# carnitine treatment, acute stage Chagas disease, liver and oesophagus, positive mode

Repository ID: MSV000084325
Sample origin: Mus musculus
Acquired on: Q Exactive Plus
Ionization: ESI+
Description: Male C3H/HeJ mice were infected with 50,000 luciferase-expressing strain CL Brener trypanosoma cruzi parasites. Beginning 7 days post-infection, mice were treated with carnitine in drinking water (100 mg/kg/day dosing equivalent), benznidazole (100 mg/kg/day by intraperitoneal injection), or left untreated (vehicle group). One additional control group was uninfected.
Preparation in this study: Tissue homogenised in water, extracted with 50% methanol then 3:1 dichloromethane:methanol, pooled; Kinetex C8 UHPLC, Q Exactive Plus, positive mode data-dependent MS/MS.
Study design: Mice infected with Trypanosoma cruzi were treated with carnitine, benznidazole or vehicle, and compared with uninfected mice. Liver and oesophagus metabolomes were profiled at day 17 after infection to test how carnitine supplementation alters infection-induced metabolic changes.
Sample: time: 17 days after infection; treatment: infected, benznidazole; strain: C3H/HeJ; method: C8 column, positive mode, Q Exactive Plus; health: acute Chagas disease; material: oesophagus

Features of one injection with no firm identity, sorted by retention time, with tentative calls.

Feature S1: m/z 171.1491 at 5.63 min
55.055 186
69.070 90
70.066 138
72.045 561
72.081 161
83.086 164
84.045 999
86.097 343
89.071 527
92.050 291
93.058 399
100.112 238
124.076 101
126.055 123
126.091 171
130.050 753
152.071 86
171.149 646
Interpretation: Tentative composition C9H19N2O+. Estimated probability 0.57.
Assigned peaks: 55.055 = C4H7+ | 69.070 = C5H9+ | 70.066 = C4H8N+ | 72.045 = C3H6NO+ (C6H13N lost) | 72.081 = C4H10N+ (C5H9NO lost) | 83.086 = C6H11+ (C3H8N2O lost) | 84.045 = C4H6NO+ (C5H13N lost) | 86.097 = C5H12N+ (C4H7NO lost) | 89.071 = C3H9N2O+ (C6H10 lost) | 92.050 = C6H6N+ (C3H13NO lost) | 93.058 = C6H7N+• | 100.112 = C6H14N+ (C3H5NO lost) | 126.091 = C7H12NO+ (C2H7N lost) | 171.149 = C9H19N2O+ precursor

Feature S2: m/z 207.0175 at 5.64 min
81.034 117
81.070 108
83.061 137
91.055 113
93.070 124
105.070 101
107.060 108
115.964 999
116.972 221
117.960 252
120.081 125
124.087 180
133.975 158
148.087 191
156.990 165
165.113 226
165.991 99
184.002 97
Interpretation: Likely inorganic or metal-containing ion. A better scan would help confirm this. Estimated probability 0.78.

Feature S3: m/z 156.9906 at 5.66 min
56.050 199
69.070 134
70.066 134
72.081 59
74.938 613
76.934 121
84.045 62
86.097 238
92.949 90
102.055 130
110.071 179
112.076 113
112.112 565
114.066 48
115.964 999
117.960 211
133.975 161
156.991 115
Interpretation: Likely inorganic or metal-containing ion. A better scan would help confirm this. Estimated probability 0.78.
